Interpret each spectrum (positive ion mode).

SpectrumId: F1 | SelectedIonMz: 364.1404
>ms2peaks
(81.0701,64) C6H9+,
(97.0650,77) C6H9O+,
(101.0601,64) C5H9O2+,
(109.0650,68) C7H9O+,
(121.0650,106) C8H9O+,
(123.0443,1000) C7H7O2+,
(147.0443,245) C9H7O2+,
(149.0601,238) C9H9O2+,
(165.0547,433) C9H9O3+,
(207.0658,104) C11H11O4+,
(243.0658,115) C14H11O4+,
(269.0815,72) C16H13O4+,
(311.0912,92) C18H15O5+,
(329.1010,169) C18H17O6+
$$$$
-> Tentative composition C18H22NO7+. Confidence 0.70. Retention time: 4.4 min.

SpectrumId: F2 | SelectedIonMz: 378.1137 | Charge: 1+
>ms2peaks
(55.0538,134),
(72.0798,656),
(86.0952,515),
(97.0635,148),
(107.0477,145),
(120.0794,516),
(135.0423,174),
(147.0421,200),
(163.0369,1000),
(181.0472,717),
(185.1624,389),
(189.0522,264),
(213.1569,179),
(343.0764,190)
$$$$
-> Neutral losses: H2O + NH3 to 343.0764. Fragments with one fitting formula: 55.0538 C4H7+. Formula: undetermined. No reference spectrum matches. Retention time: 4.5 min.

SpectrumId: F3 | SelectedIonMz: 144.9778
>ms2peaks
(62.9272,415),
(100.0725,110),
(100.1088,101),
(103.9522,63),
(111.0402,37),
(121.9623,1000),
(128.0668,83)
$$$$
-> Reads as inorganic or metal-containing ion. Confidence 0.80. Retention time: 6.5 min.

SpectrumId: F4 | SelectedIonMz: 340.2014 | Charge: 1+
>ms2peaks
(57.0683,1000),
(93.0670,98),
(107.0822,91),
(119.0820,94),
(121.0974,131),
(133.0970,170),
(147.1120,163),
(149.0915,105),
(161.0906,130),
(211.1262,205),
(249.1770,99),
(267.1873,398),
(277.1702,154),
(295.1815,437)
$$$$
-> Fragments with one fitting formula: 149.0915 C5H13N2O3+, 133.0970 C5H13N2O2+, 121.0974 C4H13N2O2+. Formula: undetermined. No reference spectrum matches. Retention time: 6.5 min.

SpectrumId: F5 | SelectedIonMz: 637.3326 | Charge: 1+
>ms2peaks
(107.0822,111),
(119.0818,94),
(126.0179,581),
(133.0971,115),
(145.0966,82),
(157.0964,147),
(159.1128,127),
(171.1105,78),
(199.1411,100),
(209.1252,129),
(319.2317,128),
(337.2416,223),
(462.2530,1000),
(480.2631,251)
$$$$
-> Fragments with one fitting formula: 145.0966 C6H13N2O2+, 133.0971 C5H13N2O2+, 126.0179 C5H4NO3+, 119.0818 C4H11N2O2+. Formula: undetermined. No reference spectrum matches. Retention time: 7.4 min.

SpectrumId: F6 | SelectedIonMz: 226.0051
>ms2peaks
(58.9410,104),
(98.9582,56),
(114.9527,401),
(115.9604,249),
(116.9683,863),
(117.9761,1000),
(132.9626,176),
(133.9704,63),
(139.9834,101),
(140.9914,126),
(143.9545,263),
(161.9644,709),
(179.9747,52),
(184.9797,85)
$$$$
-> Reads as inorganic or metal-containing ion. Confidence 0.80. Retention time: 7.4 min.

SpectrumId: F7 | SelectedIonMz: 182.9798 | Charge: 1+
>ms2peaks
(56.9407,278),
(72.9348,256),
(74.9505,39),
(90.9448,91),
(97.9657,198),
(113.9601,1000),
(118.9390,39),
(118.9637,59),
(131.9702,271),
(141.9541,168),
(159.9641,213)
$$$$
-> Reads as inorganic or metal-containing ion. Confidence 0.80. Retention time: 7.5 min.

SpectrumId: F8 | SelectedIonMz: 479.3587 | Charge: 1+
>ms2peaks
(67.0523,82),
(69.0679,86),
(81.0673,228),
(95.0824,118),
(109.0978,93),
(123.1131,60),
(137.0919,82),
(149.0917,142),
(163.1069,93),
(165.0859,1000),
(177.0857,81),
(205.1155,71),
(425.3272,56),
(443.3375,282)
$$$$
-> Neutral losses: 2 H2O to 443.3375. Fragments with one fitting formula: 149.0917 C5H13N2O3+. Formula: undetermined. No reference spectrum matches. Retention time: 8.1 min.

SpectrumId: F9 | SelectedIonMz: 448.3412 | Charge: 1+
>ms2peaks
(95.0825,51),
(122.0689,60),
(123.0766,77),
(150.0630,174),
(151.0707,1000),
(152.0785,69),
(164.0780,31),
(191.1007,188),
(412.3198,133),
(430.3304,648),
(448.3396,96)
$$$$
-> Neutral losses: H2O to 430.3304, 2 H2O to 412.3198. Formula: undetermined. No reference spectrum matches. Retention time: 8.5 min.

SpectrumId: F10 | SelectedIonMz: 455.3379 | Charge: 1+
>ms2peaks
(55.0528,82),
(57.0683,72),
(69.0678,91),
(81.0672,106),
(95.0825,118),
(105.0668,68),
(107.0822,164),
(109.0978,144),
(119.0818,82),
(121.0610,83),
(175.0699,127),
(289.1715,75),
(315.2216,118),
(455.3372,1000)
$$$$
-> Fragments with one fitting formula: 119.0818 C4H11N2O2+. Formula: undetermined. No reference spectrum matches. Retention time: 8.6 min.

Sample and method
Organism: Mus musculus
MS platform: Q Exactive
Study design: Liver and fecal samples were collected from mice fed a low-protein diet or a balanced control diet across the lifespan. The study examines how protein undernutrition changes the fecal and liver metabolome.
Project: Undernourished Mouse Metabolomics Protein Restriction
